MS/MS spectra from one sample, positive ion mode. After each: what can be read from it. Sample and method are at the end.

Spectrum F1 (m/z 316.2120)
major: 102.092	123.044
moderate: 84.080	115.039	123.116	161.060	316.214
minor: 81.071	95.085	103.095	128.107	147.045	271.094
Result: Ion C16H30NO5+, likely [M+H]+ of C16H29NO5; structure open. Confidence 0.85. Observed at 154 s.
Peak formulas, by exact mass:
  316.214 precursor
  161.060 C10H9O2+
  147.045 C9H7O2+
  128.107 C7H14NO+
  123.116 C9H15+
  123.044 C7H7O2+
  115.039 C5H7O3+
  102.092 C5H12NO+
  95.085 C7H11+
  84.080 C5H10N+
  81.071 C6H9+
Candidates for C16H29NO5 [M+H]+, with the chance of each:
  0.11 COC(=O)CCC(=O)OCCN1C(C)(C)CC(O)CC1(C)C
  0.03 CC1(C)CC(OC(=O)CCCC(=O)O)CC(C)(C)N1CCO (in silico)
  0.03 COC(=O)CCC(=O)OC1CC(C)(C)N(CCO)C(C)(C)C1 (in silico)
  0.83 none of these

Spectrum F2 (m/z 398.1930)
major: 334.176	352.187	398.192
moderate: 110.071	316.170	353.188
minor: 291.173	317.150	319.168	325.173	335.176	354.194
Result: Best ion formula, uncertain: C18H28N3O7+. Confidence 0.64. Observed at 159 s.
Peak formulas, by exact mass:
  398.192 precursor
  352.187 C17H26N3O5+ (loss of CH2O2)
  334.176 C17H24N3O4+ (loss of CH2O2 + H2O)
  317.150 C17H21N2O4+ (loss of CH7NO3)
  110.071 C5H8N3+

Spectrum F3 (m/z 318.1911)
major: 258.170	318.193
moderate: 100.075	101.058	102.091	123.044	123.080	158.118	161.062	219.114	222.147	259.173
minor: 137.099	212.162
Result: Best ion formula, uncertain: C15H28NO6+. Confidence 0.79. Observed at 161 s.
Peak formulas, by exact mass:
  318.193 precursor
  258.170 C13H24NO4+ (loss of C2H4O2)
  158.118 C8H16NO2+
  123.080 C8H11O+
  123.044 C7H7O2+
  102.091 C5H12NO+
  100.075 C5H10NO+

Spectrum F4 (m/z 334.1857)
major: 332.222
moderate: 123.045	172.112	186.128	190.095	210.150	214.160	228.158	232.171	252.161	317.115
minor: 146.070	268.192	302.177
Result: By mass alone: 123.045 C7H7O2+. Observed at 173 s.

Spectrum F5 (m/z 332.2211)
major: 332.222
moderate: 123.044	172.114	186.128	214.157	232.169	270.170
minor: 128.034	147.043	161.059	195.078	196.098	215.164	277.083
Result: Best ion formula, uncertain: C20H30NO3+. Observed at 174 s.

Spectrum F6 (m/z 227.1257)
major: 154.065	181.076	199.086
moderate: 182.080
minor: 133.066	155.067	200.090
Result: Best ion formula, uncertain: C10H20NaO4+. Another ion of the same compound would help confirm this. Much of the strong signal is not assigned to this ion. Observed at 174 s.

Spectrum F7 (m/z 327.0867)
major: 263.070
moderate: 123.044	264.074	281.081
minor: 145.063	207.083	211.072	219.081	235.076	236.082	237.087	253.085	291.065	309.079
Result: Ion C18H15O6+, likely [M+H]+ of C18H14O6; structure open. Confidence 0.84. Observed at 177 s.
Peak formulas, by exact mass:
  291.065 C18H11O4+ (loss of 2 H2O)
  281.081 C17H13O4+ (loss of CH2O2)
  263.070 C17H11O3+ (loss of CH2O2 + H2O)
  253.085 C16H13O3+ (loss of C2H2O3)
  235.076 C16H11O2+ (loss of C2H4O4)
  219.081 C16H11O+
  123.044 C7H7O2+

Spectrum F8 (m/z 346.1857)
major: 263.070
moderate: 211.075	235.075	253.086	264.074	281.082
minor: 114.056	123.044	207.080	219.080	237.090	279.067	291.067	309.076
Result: Likely metal adduct ion. Confidence 0.53. Observed at 177 s.

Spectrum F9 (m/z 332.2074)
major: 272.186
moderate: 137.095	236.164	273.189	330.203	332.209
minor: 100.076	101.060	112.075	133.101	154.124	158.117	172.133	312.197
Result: Ion C16H30NO6+, likely [M+H]+ of C16H29NO6; structure open. Confidence 0.75. Observed at 185 s.
Peak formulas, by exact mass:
  272.186 C14H26NO4+ (loss of C2H4O2)
  236.164 C14H22NO2+ (loss of C2H8O4)
  172.133 C9H18NO2+
  158.117 C8H16NO2+
  137.095 C9H13O+
  133.101 C10H13+
  112.075 C6H10NO+
  101.060 C5H9O2+
  100.076 C5H10NO+

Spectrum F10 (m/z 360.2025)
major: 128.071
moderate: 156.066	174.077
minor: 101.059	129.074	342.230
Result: Ion C17H30NO7+, likely [M+H]+ of C17H29NO7; structure open. Confidence 0.88. Observed at 187 s.
Peak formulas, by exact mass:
  174.077 C7H12NO4+
  156.066 C7H10NO3+
  128.071 C6H10NO2+
  101.059 C5H9O2+

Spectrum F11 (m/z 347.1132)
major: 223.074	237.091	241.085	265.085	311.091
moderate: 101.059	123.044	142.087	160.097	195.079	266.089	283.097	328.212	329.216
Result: Best ion formula, uncertain: C18H19O7+. Confidence 0.50. Observed at 190 s.
Peak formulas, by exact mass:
  311.091 C18H15O5+ (loss of 2 H2O)
  283.097 C17H15O4+ (loss of CH2O2 + H2O)
  265.085 C17H13O3+ (loss of CH6O4)
  241.085 C15H13O3+
  237.091 C16H13O2+
  223.074 C15H11O2+
  123.044 C7H7O2+
  101.059 C5H9O2+

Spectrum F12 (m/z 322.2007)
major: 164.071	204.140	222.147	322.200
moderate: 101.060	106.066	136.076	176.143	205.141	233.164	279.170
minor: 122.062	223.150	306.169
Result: Best ion formula, uncertain: C18H28NO4+. Confidence 0.66. Observed at 192 s.
Peak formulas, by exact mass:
  322.200 precursor
  306.169 C17H24NO4+ (loss of CH4)
  222.147 C13H20NO2+
  204.140 C13H18NO+
  176.143 C12H18N+
  164.071 C9H10NO2+
  136.076 C8H10NO+
  106.066 C7H8N+
  101.060 C5H9O2+
Candidates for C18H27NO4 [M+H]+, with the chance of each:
  0.12 CCCCCCC1=CC(=NOC(=O)CCCOC)C(C)=CC1=O
  0.88 none of these

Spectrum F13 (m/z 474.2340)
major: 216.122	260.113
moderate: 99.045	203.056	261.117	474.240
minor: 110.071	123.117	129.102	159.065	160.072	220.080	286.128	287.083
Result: By mass alone: 123.117 C9H15+, 110.071 C5H8N3+, 99.045 C5H7O2+. Observed at 192 s.

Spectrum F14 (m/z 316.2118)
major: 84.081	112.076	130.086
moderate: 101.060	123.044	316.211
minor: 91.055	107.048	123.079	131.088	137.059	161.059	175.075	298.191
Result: Best ion formula, uncertain: C16H30NO5+. Confidence 0.51. Observed at 193 s.
Peak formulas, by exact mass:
  316.211 precursor
  161.059 C10H9O2+
  137.059 C8H9O2+
  130.086 C6H12NO2+
  123.079 C8H11O+
  123.044 C7H7O2+
  112.076 C6H10NO+
  101.060 C5H9O2+
  84.081 C5H10N+

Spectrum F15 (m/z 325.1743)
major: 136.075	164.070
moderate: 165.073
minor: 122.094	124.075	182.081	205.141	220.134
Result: Best ion formula, uncertain: C16H25N2O5+. A better scan would help confirm this. Confidence 0.64. Observed at 195 s.
Peak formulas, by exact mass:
  220.134 C13H18NO2+
  182.081 C9H12NO3+
  164.070 C9H10NO2+
  136.075 C8H10NO+
  124.075 C7H10NO+

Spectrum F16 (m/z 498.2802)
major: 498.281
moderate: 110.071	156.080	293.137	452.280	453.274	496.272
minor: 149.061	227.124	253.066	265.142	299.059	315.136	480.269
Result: Neutral losses: H2O to 480.269. By mass alone: 156.080 C11H10N+, 110.071 C5H8N3+. Observed at 196 s.

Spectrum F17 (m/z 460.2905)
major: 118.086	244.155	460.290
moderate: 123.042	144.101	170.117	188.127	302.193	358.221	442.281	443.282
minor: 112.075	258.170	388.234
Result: Neutral losses: H2O to 442.281. By mass alone: 118.086 C5H12NO2+. Observed at 202 s.

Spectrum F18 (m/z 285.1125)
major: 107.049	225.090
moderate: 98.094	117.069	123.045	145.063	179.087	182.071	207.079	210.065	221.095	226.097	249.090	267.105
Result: Ion C17H17O4+, likely [M+H]+ of C17H16O4; structure open. A better scan would help confirm this. Confidence 0.83. Observed at 202 s.
Peak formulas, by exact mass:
  249.090 C17H13O2+ (loss of 2 H2O)
  225.090 C15H13O2+ (loss of C2H4O2)
  221.095 C16H13O+ (loss of CH2O2 + H2O)
  123.045 C7H7O2+
  117.069 C9H9+
  107.049 C7H7O+

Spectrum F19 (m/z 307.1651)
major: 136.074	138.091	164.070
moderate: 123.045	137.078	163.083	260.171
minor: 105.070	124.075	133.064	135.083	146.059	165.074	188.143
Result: Best ion formula, uncertain: C16H23N2O4+. A better scan would help confirm this. Confidence 0.80. Observed at 203 s.
Peak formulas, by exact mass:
  188.143 C13H18N+
  164.070 C9H10NO2+
  146.059 C9H8NO+
  138.091 C8H12NO+
  133.064 C9H9O+
  124.075 C7H10NO+
  123.045 C7H7O2+
  105.070 C8H9+

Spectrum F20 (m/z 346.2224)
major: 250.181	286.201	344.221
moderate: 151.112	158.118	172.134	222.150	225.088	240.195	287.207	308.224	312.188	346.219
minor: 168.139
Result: Ion C17H32NO6+, likely [M+H]+ of C17H31NO6; structure open. Confidence 0.80. Observed at 205 s.
Peak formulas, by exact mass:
  346.219 precursor
  286.201 C15H28NO4+ (loss of C2H4O2)
  250.181 C15H24NO2+ (loss of C2H8O4)
  240.195 C14H26NO2+
  172.134 C9H18NO2+
  168.139 C10H18NO+
  158.118 C8H16NO2+
  151.112 C10H15O+

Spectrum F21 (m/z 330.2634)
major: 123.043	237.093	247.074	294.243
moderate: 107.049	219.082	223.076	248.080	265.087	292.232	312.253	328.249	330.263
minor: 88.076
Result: Ion C18H36NO4+, likely [M+H]+ of C18H35NO4; structure open. Much of the strong signal is not assigned to this ion. Observed at 207 s.

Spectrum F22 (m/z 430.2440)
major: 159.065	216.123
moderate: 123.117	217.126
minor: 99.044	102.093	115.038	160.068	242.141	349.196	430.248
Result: [M+H]+ of C21H35NO8, probably COC(=O)CCC(=O)OCCN1C(C)(C)CC(OC(=O)CCC(=O)OC)CC1(C)C. Confidence 0.77. Observed at 209 s.
Peak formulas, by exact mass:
  430.248 precursor
  216.123 C10H18NO4+
  159.065 C7H11O4+ from *CCOC(=O)CCC(=O)OC
  123.117 C9H15+
  115.038 C5H7O3+ from *C(=O)CCC(=O)OC
  99.044 C5H7O2+
Candidates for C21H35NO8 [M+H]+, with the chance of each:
  0.77 COC(=O)CCC(=O)OCCN1C(C)(C)CC(OC(=O)CCC(=O)OC)CC1(C)C
  0.23 none of these

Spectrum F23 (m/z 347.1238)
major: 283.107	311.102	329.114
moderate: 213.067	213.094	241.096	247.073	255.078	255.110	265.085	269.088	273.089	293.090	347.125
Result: Ion C17H19N2O6+, likely [M+H]+ of C17H18N2O6; structure open. Confidence 0.90. Observed at 210 s.
Peak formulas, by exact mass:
  347.125 precursor
  329.114 C17H17N2O5+ (loss of H2O)
  311.102 C17H15N2O4+ (loss of 2 H2O)
  293.090 C17H13N2O3+ (loss of 3 H2O)
  283.107 C16H15N2O3+ (loss of CH2O2 + H2O)
  269.088 C12H15NO6+•
  255.078 C14H11N2O3+ (loss of C3H8O3)
  241.096 C14H13N2O2+

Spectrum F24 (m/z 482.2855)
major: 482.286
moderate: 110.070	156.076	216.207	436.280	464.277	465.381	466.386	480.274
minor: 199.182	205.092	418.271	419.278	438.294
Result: Best ion formula, uncertain: C24H40N3O7+. A better scan would help confirm this. Confidence 0.89. Observed at 220 s.
Peak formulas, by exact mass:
  482.286 precursor
  464.277 C24H38N3O6+ (loss of H2O)
  438.294 C23H40N3O5+ (loss of CO2)
  436.280 C23H38N3O5+ (loss of CH2O2)
  418.271 C23H36N3O4+ (loss of CH2O2 + H2O)
  216.207 C11H26N3O+
  199.182 C11H23N2O+
  110.070 C5H8N3+

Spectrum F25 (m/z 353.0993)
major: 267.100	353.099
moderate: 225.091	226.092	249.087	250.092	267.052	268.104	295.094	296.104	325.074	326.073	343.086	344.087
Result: Best ion formula, uncertain: C18H18NaO6+. A better scan would help confirm this. Observed at 224 s.

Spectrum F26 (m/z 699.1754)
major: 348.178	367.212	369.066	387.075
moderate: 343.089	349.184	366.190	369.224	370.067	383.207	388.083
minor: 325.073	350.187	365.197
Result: Candidate ion formulas, none certain: C30H35O19+ (score 0.70, explains 94%). Top candidate: [M+H]+ of C30H34O19. Assuming C30H35O19+: main product ions: 387.075 C12H19O14+, 369.066 C12H17O13+, 365.197 C20H29O6+, 343.089 C11H19O12+, 325.073 C18H13O6+. Observed at 227 s.

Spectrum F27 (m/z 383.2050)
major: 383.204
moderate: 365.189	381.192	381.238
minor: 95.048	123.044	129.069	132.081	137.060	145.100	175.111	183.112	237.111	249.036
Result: Best ion formula, uncertain: C24H31O2S+. A better scan would help confirm this. Observed at 227 s.

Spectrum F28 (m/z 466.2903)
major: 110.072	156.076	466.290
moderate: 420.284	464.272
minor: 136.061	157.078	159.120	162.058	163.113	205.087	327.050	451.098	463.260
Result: Best ion formula, uncertain: C24H40N3O6+. Confidence 0.62. Observed at 228 s.
Peak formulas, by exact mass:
  466.290 precursor
  420.284 C23H38N3O4+ (loss of CH2O2)
  205.087 C12H13O3+
  163.113 C11H15O+
  156.076 C6H10N3O2+
  136.061 C4H10NO4+
  110.072 C5H8N3+

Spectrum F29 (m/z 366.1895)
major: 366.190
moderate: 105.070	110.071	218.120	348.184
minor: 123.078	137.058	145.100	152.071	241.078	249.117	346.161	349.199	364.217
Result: Best ion formula, uncertain: C17H29NNaO6+. Another ion of the same compound would help confirm this. Observed at 232 s.

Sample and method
Organism or sample type: Ceratotherium simum simum
Acquired on: maXis
Preparation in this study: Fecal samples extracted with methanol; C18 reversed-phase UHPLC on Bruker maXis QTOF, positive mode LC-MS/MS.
Extract: methanol
Method: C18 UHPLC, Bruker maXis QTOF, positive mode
Material: feces
Project: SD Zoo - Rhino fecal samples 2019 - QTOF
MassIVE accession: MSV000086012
